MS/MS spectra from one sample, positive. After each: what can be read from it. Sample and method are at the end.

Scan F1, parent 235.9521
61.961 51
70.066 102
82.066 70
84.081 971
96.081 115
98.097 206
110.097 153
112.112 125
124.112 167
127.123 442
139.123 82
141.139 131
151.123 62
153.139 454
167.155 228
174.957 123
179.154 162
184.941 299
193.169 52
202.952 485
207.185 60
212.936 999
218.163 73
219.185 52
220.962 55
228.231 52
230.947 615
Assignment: Likely inorganic or metal-containing ion. A better scan would help confirm this. (p = 0.78). Eluted at 0.8 min.

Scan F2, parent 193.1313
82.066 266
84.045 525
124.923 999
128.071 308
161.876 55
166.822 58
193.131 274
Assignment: Best ion formula, uncertain: C9H18N2NaO+. Another ion of the same compound would help confirm this. Much of the strong signal is not assigned to this ion. Eluted at 0.8 min.

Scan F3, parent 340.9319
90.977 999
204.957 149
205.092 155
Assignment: Likely inorganic or metal-containing ion. (p = 0.80). Eluted at 0.9 min.

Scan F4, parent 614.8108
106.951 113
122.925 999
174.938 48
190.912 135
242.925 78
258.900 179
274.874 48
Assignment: Likely inorganic or metal-containing ion. (p = 0.80). Eluted at 0.9 min.

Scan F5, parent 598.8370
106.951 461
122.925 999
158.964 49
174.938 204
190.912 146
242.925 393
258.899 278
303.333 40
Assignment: Likely inorganic or metal-containing ion. (p = 0.80). Eluted at 0.9 min.

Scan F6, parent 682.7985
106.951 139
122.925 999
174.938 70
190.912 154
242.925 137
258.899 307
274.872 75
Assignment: Likely inorganic or metal-containing ion. (p = 0.80). Eluted at 0.9 min.

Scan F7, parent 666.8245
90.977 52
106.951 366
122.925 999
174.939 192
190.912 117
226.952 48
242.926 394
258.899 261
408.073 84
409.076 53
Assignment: Likely inorganic or metal-containing ion. (p = 0.80). Eluted at 0.9 min.

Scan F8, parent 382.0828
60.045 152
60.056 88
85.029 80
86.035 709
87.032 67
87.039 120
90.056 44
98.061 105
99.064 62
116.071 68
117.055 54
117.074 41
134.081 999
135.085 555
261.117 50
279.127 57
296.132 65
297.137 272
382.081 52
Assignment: By mass alone: 134.081 C5H12NO3+, 117.055 C5H9O3+, 116.071 C5H10NO2+, 98.061 C5H8NO+, 85.029 C4H5O2+. No confident formula. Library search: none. Eluted at 0.9 min.

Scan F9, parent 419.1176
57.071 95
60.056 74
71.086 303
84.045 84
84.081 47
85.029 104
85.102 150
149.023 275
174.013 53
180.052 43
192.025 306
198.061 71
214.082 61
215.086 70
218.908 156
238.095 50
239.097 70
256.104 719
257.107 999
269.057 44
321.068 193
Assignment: By mass alone: 85.102 C6H13+, 85.029 C4H5O2+, 84.045 C4H6NO+. No confident formula. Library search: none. Eluted at 0.9 min.

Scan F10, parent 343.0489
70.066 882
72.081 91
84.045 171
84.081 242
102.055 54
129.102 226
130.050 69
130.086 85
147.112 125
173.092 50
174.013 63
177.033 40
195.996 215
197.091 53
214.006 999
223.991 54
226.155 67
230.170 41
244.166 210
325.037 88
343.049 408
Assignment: Mass differences fit C5H7NO3 to 214.006. By mass alone: 130.086 C6H12NO2+, 130.050 C5H8NO3+, 129.102 C6H13N2O+, 102.055 C4H8NO2+, 84.081 C5H10N+, 84.045 C4H6NO+, 72.081 C4H10N+, 70.066 C4H8N+. Possible markers: 84.081 (lysine or pipecolate immonium), 84.045 (glutamate or glutamine fragment), 70.066 (proline immonium). No confident formula. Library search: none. Eluted at 0.9 min.

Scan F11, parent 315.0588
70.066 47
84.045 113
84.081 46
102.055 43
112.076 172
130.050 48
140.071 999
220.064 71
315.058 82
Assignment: Likely .gamma.-Glutamyl-L-glutamic Acid, NC(CCC(=O)NC(CCC(=O)O)C(=O)O)C(=O)O (C10H16N2O7, [M+K]+). Likely class: Carboxylic acids and derivatives. Another ion of the same compound would help confirm this. (p = 0.77). Eluted at 0.9 min.
Peaks: 70.066 = C4H8N+; 84.045 = C4H6NO+; 84.081 = C5H10N+; 102.055 = C4H8NO2+; 112.076 = C6H10NO+; 130.050 = C5H8NO3+; 140.071 = C7H10NO2+; 315.058 = C10H16KN2O7+ (precursor)

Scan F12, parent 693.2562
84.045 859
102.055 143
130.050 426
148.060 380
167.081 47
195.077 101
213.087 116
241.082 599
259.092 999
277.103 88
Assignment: By mass alone: 148.060 C5H10NO4+, 130.050 C5H8NO3+, 102.055 C4H8NO2+, 84.045 C4H6NO+. Possible markers: 84.045 (glutamate or glutamine fragment). No confident formula. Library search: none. Eluted at 1.0 min.

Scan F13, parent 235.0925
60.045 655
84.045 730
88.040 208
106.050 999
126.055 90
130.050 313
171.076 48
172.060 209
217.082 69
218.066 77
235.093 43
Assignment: Likely NC(CCC(=O)NC(CO)C(=O)O)C(=O)O (C8H14N2O6, [M+H]+). Likely class: Carboxylic acids and derivatives. (p = 0.77). Eluted at 1.0 min.
Peaks: 60.045 = C2H6NO+; 84.045 = C4H6NO+; 88.040 = C3H6NO2+; 106.050 = C3H8NO3+; 126.055 = C6H8NO2+; 130.050 = C5H8NO3+; 171.076 = C7H11N2O3+ (CH2O2 + H2O lost); 172.060 = C7H10NO4+ (CH5NO2 lost); 217.082 = C8H13N2O5+ (H2O lost); 218.066 = C8H12NO6+ (NH3 lost); 235.093 = C8H15N2O6+ (precursor)
Chance of each structure for C8H14N2O6 [M+H]+: NC(CCC(=O)NC(CO)C(=O)O)C(=O)O, p=0.77; none of these, p=0.23

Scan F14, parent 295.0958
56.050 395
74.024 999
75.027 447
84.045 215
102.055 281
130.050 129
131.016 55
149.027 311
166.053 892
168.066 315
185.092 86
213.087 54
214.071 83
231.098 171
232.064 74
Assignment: [M+H]+ of C10H18N2O6S; best candidate, uncertain: gamma-Glutamyl-methionine sulfoxide, C[S+]([O-])CCC(NC(=O)CCC(N)C(=O)O)C(=O)O. Likely class: Carboxylic acids and derivatives. (p = 0.55). Eluted at 1.0 min.
Peaks: 56.050 = C3H6N+; 74.024 = C2H4NO2+; 84.045 = C4H6NO+; 102.055 = C4H8NO2+; 130.050 = C5H8NO3+; 131.016 = C5H7O2S+; 149.027 = C5H9O3S+; 166.053 = C5H12NO3S+; 168.066 = C8H10NO3+; 185.092 = C8H13N2O3+; 213.087 = C9H13N2O4+ (CH6O2S lost); 214.071 = C9H12NO5+ (CH7NOS lost); 231.098 = C9H15N2O5+ (CH4OS lost); 232.064 = C9H14NO4S+ (CH5NO2 lost)
Chance of each structure for C10H18N2O6S [M+H]+: gamma-Glutamyl-methionine sulfoxide, C[S+]([O-])CCC(NC(=O)CCC(N)C(=O)O)C(=O)O, p=0.55; C[S+]([O-])CCC(NC(=O)C(N)CCC(=O)O)C(=O)O, p=0.04; none of these, p=0.41

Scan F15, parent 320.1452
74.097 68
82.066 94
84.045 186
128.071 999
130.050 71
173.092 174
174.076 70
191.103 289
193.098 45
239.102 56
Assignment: [M+H]+ of C12H21N3O7; best candidate, uncertain: gamma-glutamyl-meso-diaminopimelic acid, NC(CCCC(NC(=O)CCC(N)C(=O)O)C(=O)O)C(=O)O. Likely class: Carboxylic acids and derivatives. (p = 0.66). Eluted at 1.0 min.
Peaks: 74.097 = C4H12N+; 82.066 = C5H8N+; 84.045 = C4H6NO+; 128.071 = C6H10NO2+; 130.050 = C5H8NO3+; 173.092 = C7H13N2O3+; 174.076 = C7H12NO4+; 191.103 = C7H15N2O4+; 193.098 = C10H13N2O2+; 239.102 = C11H15N2O4+ (CH7NO3 lost)
Chance of each structure for C12H21N3O7 [M+H]+: gamma-glutamyl-meso-diaminopimelic acid, NC(CCCC(NC(=O)CCC(N)C(=O)O)C(=O)O)C(=O)O, p=0.66; NC(CCCC(N)C(=O)OC(=O)C(N)CCC(=O)O)C(=O)O, p=0.04; none of these, p=0.30

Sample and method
Species: Synechococcus elongatus PCC 7942
Acquired on: Q Exactive HF
Preparation in this study: Supernatant SPE or methanol-water (4:1) cell pellet extraction; Kinetex C18 micro-flow column, positive ESI, data-dependent MS/MS on Q Exactive HF.
Material: cell pellet
Extract: methanol-water (4:1)
Method: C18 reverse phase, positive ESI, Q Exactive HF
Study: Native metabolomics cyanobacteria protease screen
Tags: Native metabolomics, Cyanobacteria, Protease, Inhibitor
